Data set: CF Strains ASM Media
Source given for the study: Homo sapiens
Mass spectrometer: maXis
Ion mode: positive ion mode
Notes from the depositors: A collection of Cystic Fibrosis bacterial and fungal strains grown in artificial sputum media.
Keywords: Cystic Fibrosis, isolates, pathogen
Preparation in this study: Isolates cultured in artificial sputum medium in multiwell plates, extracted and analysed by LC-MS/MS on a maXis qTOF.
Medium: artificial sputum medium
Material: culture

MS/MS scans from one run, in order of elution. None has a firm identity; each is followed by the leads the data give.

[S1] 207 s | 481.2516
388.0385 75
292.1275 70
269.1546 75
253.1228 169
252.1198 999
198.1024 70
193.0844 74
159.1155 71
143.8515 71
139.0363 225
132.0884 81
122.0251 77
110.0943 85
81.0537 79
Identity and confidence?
No annotation.

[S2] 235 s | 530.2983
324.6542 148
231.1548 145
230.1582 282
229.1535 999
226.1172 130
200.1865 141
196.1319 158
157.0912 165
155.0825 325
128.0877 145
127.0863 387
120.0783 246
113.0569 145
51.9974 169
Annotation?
Tentative composition C27H40N5O6+. A better scan would help confirm this. Estimated probability 0.80.
Structure candidates for C27H39N5O6 [M+H]+, most likely first: CCC(C)C(NC(=O)C1CCCN1C(=O)C(Cc1ccccc1)NC(=O)C1CCCN1C(=O)CN)C(=O)O, p=10% | CC(C)CC(NC(=O)C1CCCN1C(=O)C(Cc1ccccc1)NC(=O)C1CCCN1C(=O)CN)C(=O)O, p=5% | other, p=85%
Peak formulas, by exact mass: 226.1172 C10H16N3O3+ | 200.1865 C9H22N5+ | 155.0825 C7H11N2O2+ | 127.0863 C6H11N2O+

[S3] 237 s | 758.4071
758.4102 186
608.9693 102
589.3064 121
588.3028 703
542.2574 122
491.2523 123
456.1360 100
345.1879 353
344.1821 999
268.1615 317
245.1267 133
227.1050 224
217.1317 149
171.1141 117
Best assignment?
C37H56N7O10+; most likely C37H55N7O10 as [M+H]+. No structure assigned. A better scan would help confirm this. Estimated probability 0.79.
Structure candidates for C37H55N7O10 [M+H]+, most likely first: CC(NC(=O)C(N)C(C)C)C(=O)N1CCCC1C(=O)NC(Cc1ccccc1)C(=O)N1CCCC1C(=O)NC(CCC(=O)O)C(=O)NC(C(=O)O)C(C)C (in silico), p=16% | other, p=84%
Peak formulas, by exact mass: 758.4102 C37H56N7O10+ (precursor) | 456.1360 C17H22N5O10+ | 268.1615 C8H22N5O5+ | 171.1141 C8H15N2O2+

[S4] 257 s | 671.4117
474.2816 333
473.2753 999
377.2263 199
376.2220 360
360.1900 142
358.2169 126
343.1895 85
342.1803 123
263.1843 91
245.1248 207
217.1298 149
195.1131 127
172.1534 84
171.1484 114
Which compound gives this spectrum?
Tentative composition C35H55N6O7+. Estimated probability 0.57.
Structure candidates for C35H54N6O7 [M+H]+, most likely first: CC(C)CC(NC(=O)C(Cc1ccccc1)NC(=O)C1CCCN1C(=O)C1CCCN1C(=O)C(NC(=O)C(N)C(C)C)C(C)C)C(=O)O, p=15% | other, p=85%
Peak formulas, by exact mass: 474.2816 C27H40NO6+ | 377.2263 C17H33N2O7+ | 358.2169 C25H28NO+ | 342.1803 C19H24N3O3+ | 245.1248 C9H17N4O4+ | 217.1298 C8H17N4O3+ | 195.1131 C10H15N2O2+ | 171.1484 C9H19N2O+

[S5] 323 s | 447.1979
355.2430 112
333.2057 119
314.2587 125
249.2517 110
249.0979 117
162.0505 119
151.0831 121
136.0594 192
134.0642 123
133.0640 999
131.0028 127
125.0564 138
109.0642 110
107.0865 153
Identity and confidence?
[M+Na]+ of C22H32O8; best candidate, uncertain: Didrovaltrate, CC(=O)OC1CC2C(COC(=O)CC(C)C)=COC(OC(=O)CC(C)C)C2C12CO2. Estimated probability 0.57.
Structure candidates for C22H32O8 [M+Na]+, most likely first: Didrovaltrate, CC(=O)OC1CC2C(COC(=O)CC(C)C)=COC(OC(=O)CC(C)C)C2C12CO2, p=57% | other, p=43%
Peak formulas, by exact mass: 249.0979 C10H17O7+ | 133.0640 C9H9O+ | 125.0564 C5H10NaO2+ | 109.0642 C7H9O+ | 107.0865 C8H11+

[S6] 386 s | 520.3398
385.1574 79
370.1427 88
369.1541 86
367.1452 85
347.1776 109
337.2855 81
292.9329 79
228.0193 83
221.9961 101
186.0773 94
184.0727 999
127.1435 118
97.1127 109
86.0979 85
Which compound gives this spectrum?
C26H51NO7P+; most likely C26H50NO7P as [M+H]+. No structure assigned. Estimated probability 0.80.
Peak formulas, by exact mass: 337.2855 C18H42O3P+ | 184.0727 C5H15NO4P+

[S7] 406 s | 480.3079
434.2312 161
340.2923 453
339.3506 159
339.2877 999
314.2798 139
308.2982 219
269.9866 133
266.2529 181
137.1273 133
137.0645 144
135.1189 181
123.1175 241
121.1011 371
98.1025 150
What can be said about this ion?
Composition C23H47NO7P+; not identified further.

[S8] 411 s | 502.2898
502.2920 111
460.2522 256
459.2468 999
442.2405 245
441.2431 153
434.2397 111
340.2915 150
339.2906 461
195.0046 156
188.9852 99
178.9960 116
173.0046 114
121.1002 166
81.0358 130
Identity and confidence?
Likely the lipid LPE 18:1 (C23H46NO7P, [M+Na]+). Estimated probability 0.74.
Peak formulas, by exact mass: 502.2920 C23H46NNaO7P+ (precursor) | 459.2468 C21H41NaO7P+ | 339.2906 C21H39O3+ | 121.1002 C9H13+

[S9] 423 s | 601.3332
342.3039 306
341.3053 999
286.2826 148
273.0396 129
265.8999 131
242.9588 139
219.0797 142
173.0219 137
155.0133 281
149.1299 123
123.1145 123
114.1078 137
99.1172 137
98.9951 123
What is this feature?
Tentatively the lipid LPI 18:0 (C27H53O12P, [M+H]+). Estimated probability 0.57.
Peak formulas, by exact mass: 341.3053 C21H41O3+ | 99.1172 C7H15+

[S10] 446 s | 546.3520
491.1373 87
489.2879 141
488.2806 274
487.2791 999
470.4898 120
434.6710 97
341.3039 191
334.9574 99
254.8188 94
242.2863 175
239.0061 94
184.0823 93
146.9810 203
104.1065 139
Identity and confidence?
Tentatively the lipid LPC 18:0 (C26H54NO7P, [M+Na]+). Estimated probability 0.52.
Peak formulas, by exact mass: 487.2791 C23H45NaO7P+ | 341.3039 C21H41O3+ | 242.2863 C16H36N+ | 146.9810 C2H5NaO4P+ | 104.1065 C5H14NO+

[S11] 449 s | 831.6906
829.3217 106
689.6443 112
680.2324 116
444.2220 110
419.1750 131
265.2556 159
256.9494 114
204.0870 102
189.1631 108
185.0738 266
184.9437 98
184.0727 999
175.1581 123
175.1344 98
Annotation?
Tentative composition C47H96N2O7P+. A better scan would help confirm this. Estimated probability 0.73.
Peak formulas, by exact mass: 189.1631 C14H21+ | 184.0727 C5H15NO4P+

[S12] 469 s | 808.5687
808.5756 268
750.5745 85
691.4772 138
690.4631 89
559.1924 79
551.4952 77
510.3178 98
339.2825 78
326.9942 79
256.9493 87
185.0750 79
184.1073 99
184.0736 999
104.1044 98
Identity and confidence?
C42H83NO11P+; most likely C42H82NO11P as [M+H]+. No structure assigned. Class: Glycerophospholipids. Estimated probability 0.77.
Structure candidates, most likely first: CCCCCCCCCCCCCCCC(=O)OCC(COP(=O)([O-])OCC[N+](C)(C)C)OC(=O)CCCCCCCC1OOC(CCCCCCCC)O1 as [M+H]+, p=45% | CCCCCCCCCCCCCCCC(=O)OCC(COP(=O)(O)OCC[N+](C)(C)C)OC(=O)CCCCCCCC1OOOC1CCCCCCCC as [M]+, p=11% | other, p=44%
Peak formulas, by exact mass: 808.5756 C42H83NO11P+ (precursor) | 510.3178 C24H49NO8P+ | 184.0736 C5H15NO4P+

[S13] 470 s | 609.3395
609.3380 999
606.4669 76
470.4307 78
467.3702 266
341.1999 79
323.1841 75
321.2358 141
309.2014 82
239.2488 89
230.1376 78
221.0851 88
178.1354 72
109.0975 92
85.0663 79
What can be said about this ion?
Tentative composition C34H50NaO8+. This ion alone may not settle the call.

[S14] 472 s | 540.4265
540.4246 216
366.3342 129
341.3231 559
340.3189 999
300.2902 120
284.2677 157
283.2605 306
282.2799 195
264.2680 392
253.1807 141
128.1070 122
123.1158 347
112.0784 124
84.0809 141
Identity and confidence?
Tentative composition C31H58NO6+. Estimated probability 0.57.
Peak formulas, by exact mass: 540.4246 C31H58NO6+ (precursor) | 366.3342 C23H44NO2+ | 340.3189 C21H42NO2+ | 300.2902 C18H38NO2+ | 282.2799 C18H36NO+ | 264.2680 C18H34N+ | 253.1807 C15H25O3+ | 128.1070 C7H14NO+ | 123.1158 C9H15+ | 84.0809 C5H10N+

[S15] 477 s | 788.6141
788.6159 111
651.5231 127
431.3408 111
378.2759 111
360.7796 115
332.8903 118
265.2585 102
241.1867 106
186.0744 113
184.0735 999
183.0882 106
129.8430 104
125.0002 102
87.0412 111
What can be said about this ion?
Tentative composition C44H87NO8P+. Class: Glycerophospholipids. Estimated probability 0.74.
Peak formulas, by exact mass: 788.6159 C44H87NO8P+ (precursor) | 378.2759 C19H41NO4P+ | 184.0735 C5H15NO4P+ | 125.0002 C2H6O4P+

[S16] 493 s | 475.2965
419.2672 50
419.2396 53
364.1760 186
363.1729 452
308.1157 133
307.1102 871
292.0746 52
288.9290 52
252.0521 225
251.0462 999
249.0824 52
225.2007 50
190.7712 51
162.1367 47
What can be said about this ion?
[M+H]+ of C28H43O4P; best candidate, uncertain: bis(2,4-ditert-butylphenyl) hydrogen phosphate, CC(C)(C)c1ccc(OP(=O)(O)Oc2ccc(C(C)(C)C)cc2C(C)(C)C)c(C(C)(C)C)c1. Estimated probability 0.67.
Structure candidates for C28H43O4P [M+H]+, most likely first: bis(2,4-ditert-butylphenyl) hydrogen phosphate, CC(C)(C)c1ccc(OP(=O)(O)Oc2ccc(C(C)(C)C)cc2C(C)(C)C)c(C(C)(C)C)c1, p=67% | other, p=33%
Peak formulas, by exact mass: 363.1729 C20H28O4P+ | 307.1102 C16H20O4P+ | 251.0462 C12H12O4P+

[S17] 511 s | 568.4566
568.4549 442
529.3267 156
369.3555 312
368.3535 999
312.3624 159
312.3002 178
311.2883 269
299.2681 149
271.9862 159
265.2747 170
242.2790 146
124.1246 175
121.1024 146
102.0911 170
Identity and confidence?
Tentative composition C33H62NO6+. Estimated probability 0.54.
Peak formulas, by exact mass: 568.4549 C33H62NO6+ (precursor) | 368.3535 C23H46NO2+ | 312.3624 C21H46N+ | 121.1024 C9H13+ | 102.0911 C5H12NO+

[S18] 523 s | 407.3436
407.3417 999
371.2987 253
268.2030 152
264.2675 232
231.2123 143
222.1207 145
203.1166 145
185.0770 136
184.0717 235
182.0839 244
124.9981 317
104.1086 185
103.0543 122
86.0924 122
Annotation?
Low-mass fragments fit 103.0543 C8H7+.

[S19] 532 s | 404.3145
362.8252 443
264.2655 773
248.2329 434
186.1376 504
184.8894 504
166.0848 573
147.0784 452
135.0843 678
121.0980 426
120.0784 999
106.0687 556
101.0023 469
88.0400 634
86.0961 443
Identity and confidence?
Tentative composition C25H42NO3+. A better scan would help confirm this. Some main peaks are unassigned, so the spectrum may be mixed.

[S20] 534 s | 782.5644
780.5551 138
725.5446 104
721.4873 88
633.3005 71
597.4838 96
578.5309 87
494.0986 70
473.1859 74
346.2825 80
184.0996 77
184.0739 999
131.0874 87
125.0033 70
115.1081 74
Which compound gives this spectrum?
Tentative composition C42H82NNaO8P+. Class: Glycerophospholipids. Estimated probability 0.66.

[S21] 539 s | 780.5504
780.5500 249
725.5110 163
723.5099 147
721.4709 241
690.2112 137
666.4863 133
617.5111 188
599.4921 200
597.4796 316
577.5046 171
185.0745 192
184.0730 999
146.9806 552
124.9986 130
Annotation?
Tentatively the lipid PC 36:5 (C44H78NO8P, [M+H]+). Estimated probability 0.64.
Peak formulas, by exact mass: 780.5500 C44H79NO8P+ (precursor) | 725.5110 C41H74O8P+ | 666.4863 C38H69NO6P+ | 184.0730 C5H15NO4P+ | 124.9986 C2H6O4P+

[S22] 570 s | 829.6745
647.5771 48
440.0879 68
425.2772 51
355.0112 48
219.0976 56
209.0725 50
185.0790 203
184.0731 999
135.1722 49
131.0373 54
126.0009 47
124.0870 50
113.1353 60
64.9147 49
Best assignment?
Tentative composition C47H94N2O7P+. A better scan would help confirm this. Estimated probability 0.75.
Peak formulas, by exact mass: 184.0731 C5H15NO4P+

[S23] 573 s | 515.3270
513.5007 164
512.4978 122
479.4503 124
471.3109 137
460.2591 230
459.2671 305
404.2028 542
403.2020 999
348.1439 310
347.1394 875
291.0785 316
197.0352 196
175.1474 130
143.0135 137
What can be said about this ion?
Tentative composition C31H48O4P+. A better scan would help confirm this.

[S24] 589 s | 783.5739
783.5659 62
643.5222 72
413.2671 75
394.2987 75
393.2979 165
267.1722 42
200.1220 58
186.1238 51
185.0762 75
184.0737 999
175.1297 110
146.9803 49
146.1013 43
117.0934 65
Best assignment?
Tentatively the lipid PC 36:4 (C44H80NO8P, [M+H]+). The selected precursor is its M+1 isotope peak. Estimated probability 0.67.

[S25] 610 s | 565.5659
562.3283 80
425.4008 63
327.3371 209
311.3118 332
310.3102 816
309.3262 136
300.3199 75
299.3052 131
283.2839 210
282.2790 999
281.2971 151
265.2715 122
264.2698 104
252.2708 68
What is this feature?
[M+H]+ of C36H72N2O2; probably N-[2-(hexadecanoylamino)ethyl]octadecanamide, CCCCCCCCCCCCCCCCCC(=O)NCCNC(=O)CCCCCCCCCCCCCCC or a near isomer. Estimated probability 0.74.
Structure candidates for C36H72N2O2 [M+H]+, most likely first: N-[2-(hexadecanoylamino)ethyl]octadecanamide, CCCCCCCCCCCCCCCCCC(=O)NCCNC(=O)CCCCCCCCCCCCCCC, p=74% | other, p=26%
Peak formulas, by exact mass: 327.3371 C20H43N2O+ | 310.3102 C20H40NO+ | 309.3262 C20H41N2+ | 299.3052 C18H39N2O+ | 282.2790 C18H36NO+ | 281.2971 C18H37N2+ | 264.2698 C18H34N+ | 252.2708 C17H34N+

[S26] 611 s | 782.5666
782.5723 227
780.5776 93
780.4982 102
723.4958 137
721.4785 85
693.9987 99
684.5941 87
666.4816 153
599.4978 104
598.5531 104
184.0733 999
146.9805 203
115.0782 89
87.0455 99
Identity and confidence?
Likely the lipid PC 36:4 (C44H80NO8P, [M+H]+). Estimated probability 0.74.
Peak formulas, by exact mass: 782.5723 C44H81NO8P+ (precursor) | 723.4958 C41H72O8P+ | 684.5941 C44H78NO4+ | 666.4816 C38H69NO6P+ | 184.0733 C5H15NO4P+

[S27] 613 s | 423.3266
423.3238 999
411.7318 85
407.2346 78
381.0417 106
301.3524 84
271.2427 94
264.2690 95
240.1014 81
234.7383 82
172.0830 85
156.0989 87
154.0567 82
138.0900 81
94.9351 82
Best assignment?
Tentative composition C29H43O2+. A better scan would help confirm this.

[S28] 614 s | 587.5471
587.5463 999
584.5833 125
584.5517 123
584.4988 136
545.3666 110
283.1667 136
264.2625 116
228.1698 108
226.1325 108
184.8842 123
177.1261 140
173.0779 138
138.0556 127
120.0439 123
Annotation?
Tentative composition C36H72N2NaO2+. This ion alone may not settle the call.

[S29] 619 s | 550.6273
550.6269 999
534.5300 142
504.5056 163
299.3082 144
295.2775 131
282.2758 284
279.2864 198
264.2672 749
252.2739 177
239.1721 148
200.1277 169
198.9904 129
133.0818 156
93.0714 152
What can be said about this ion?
Tentative composition C38H80N+. Some main peaks are unassigned, so the spectrum may be mixed.
